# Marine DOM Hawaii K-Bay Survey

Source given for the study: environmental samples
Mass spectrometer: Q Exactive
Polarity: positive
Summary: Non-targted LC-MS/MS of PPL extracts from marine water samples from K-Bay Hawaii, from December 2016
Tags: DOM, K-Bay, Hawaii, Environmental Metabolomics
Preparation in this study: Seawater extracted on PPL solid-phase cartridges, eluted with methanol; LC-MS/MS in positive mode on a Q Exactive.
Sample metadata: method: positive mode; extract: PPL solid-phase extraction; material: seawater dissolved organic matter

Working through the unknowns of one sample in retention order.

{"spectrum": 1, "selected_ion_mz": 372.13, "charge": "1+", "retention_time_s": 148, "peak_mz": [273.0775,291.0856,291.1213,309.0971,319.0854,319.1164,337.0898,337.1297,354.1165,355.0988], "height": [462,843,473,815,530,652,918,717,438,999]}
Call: Unknown.

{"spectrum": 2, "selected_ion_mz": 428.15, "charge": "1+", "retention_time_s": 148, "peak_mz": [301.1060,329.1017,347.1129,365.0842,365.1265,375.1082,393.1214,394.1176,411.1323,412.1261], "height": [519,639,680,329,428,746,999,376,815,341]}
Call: Likely metal adduct ion.

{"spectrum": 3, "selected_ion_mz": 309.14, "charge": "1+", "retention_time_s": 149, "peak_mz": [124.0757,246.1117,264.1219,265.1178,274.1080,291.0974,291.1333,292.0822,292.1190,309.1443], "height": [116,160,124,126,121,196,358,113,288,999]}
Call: Reads as calcium adduct ion (CaC12H29O4S+).

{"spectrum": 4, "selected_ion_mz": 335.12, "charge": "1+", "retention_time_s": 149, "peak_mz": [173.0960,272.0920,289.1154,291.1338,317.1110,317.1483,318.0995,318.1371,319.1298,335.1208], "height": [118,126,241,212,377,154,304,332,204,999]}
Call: Not annotated.

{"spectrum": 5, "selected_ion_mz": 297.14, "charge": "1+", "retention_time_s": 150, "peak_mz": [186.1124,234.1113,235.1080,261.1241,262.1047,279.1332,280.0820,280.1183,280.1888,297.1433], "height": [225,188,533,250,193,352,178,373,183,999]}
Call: Unknown.

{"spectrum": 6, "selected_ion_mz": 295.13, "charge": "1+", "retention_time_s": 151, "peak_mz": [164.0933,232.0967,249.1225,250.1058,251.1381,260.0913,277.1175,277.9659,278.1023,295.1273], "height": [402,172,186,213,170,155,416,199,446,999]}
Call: Reads as calcium adduct ion (CaC11H24N2O3Na+).

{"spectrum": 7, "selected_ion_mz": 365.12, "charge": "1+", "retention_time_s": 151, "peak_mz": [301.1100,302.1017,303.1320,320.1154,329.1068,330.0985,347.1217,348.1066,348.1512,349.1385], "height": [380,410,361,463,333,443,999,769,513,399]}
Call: No annotation.

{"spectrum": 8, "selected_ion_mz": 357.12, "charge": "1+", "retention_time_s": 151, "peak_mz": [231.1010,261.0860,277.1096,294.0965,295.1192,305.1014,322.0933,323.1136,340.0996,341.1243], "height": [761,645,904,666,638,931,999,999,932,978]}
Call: Reads as calcium adduct ion (CaC13H23N3O6+).

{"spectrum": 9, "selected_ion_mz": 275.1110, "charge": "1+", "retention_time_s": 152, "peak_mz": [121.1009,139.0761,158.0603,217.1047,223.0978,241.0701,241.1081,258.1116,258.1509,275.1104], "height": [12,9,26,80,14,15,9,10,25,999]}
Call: Small ions: 139.0761 C8H11O2+, 121.1009 C9H13+.

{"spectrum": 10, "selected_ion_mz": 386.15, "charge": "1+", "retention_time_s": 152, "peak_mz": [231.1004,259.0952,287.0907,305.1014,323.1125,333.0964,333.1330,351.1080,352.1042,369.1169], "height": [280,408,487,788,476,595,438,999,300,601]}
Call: Unknown.

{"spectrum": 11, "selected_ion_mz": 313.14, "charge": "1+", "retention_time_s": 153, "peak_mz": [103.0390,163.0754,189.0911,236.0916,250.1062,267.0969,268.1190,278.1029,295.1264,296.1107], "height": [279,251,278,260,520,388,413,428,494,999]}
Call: Small ions: 103.0390 C4H7O3+.

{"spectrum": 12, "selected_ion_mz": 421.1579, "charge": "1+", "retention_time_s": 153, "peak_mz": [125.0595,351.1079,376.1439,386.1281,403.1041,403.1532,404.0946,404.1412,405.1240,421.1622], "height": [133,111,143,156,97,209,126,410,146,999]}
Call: No confident match or formula.

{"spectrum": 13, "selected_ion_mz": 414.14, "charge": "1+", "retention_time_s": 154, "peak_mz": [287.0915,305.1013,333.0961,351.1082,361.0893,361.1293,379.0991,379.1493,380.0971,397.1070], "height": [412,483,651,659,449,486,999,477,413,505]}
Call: Not annotated.

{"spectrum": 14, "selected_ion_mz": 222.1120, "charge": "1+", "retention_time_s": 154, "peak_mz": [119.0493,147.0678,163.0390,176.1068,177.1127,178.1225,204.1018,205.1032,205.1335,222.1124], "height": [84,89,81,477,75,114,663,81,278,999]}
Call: Unassigned.

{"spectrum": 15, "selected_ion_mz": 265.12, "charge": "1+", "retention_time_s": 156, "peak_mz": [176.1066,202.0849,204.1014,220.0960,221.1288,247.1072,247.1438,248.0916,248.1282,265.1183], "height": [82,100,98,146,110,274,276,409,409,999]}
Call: Reads as calcium adduct ion (CaC10H22N2O2Na+).

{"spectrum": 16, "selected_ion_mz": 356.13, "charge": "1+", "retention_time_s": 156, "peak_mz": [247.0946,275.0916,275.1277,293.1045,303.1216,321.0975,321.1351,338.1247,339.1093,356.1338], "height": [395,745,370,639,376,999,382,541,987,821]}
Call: Likely metal adduct ion.

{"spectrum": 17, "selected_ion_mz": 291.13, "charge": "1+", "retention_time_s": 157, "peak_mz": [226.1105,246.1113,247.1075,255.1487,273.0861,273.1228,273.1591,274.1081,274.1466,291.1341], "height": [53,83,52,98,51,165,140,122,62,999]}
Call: No confident match or formula.

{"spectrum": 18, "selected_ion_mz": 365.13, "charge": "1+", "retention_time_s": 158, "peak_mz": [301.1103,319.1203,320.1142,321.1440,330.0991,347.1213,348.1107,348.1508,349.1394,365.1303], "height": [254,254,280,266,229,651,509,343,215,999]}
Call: Likely metal adduct ion.

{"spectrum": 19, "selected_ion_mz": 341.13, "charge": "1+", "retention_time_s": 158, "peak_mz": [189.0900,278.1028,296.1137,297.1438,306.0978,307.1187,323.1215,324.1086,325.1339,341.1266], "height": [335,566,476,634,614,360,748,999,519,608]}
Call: Likely metal adduct ion.

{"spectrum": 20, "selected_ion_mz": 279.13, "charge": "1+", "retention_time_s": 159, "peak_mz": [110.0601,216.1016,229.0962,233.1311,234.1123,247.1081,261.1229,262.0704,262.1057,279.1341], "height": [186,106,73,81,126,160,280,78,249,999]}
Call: Small ions: 110.0601 C6H8NO+.

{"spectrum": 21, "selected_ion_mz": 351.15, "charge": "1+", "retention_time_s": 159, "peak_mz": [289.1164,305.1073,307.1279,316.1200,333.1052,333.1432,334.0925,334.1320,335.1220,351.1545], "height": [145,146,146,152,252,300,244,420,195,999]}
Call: Reads as calcium adduct ion (CaC12H29N3O4S+).

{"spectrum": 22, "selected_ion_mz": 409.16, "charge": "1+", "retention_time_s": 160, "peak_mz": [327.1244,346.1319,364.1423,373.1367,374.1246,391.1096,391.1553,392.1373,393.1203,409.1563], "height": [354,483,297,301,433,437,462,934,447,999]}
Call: No confident match or formula.

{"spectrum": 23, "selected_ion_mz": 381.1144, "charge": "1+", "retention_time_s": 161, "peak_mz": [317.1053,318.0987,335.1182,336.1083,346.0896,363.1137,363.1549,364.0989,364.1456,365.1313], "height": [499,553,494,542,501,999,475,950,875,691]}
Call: Likely metal adduct ion.

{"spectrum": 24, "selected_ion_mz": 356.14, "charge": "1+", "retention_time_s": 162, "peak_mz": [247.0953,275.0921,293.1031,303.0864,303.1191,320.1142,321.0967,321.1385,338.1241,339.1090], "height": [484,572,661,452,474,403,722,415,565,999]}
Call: Unassigned.

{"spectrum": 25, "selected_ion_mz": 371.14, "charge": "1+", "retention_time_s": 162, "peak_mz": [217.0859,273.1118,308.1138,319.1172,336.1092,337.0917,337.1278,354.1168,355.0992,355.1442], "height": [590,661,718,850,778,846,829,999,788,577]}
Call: Reads as calcium adduct ion (CaC13H31O7S+).

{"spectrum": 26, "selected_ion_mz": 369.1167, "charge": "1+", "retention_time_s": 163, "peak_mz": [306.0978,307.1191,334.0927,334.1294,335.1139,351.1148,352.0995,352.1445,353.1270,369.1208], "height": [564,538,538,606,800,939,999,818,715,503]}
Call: Likely metal adduct ion.

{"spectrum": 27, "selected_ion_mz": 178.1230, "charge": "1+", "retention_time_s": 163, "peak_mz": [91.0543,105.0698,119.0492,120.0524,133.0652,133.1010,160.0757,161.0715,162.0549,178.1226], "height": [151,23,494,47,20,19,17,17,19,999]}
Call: Small ions: 91.0543 C7H7+. Often a marker: 91.0543 (benzyl or tropylium); isomers are possible.

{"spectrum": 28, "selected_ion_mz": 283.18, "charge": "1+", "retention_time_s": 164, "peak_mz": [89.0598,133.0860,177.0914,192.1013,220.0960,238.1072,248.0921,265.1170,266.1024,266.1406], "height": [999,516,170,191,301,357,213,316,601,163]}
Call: Small ions: 133.0860 C6H13O3+, 89.0598 C4H9O2+. Often a marker: 133.0860 (polyethylene glycol unit), 89.0598 (polyethylene glycol unit); isomers are possible.

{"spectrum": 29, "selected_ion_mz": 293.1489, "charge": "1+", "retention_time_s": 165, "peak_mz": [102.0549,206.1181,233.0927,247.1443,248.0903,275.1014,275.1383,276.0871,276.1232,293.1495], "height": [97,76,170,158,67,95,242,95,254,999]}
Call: Small ions: 102.0549 C4H8NO2+.

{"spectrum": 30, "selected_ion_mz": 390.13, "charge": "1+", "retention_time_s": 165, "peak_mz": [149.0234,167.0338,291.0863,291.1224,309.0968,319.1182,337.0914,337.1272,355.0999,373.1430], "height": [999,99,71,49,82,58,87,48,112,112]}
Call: No annotation.

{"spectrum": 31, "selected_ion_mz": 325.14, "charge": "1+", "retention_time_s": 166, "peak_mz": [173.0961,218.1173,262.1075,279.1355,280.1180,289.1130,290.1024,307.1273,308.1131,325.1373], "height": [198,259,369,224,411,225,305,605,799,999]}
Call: Reads as calcium adduct ion (CaC12H26N2O4Na+).

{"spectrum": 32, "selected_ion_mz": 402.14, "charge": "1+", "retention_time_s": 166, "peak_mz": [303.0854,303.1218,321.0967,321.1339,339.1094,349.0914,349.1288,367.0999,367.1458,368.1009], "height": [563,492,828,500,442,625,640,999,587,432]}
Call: Unassigned.

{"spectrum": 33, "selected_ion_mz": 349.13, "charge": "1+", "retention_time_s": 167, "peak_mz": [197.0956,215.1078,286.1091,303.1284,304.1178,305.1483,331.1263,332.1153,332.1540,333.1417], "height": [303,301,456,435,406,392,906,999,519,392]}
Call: Unknown.

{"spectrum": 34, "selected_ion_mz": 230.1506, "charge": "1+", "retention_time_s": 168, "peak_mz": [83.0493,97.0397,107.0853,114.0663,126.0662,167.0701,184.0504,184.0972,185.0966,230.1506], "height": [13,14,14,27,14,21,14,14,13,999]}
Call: Small ions: 114.0663 C4H8N3O+, 107.0853 C8H11+, 97.0397 C4H5N2O+.
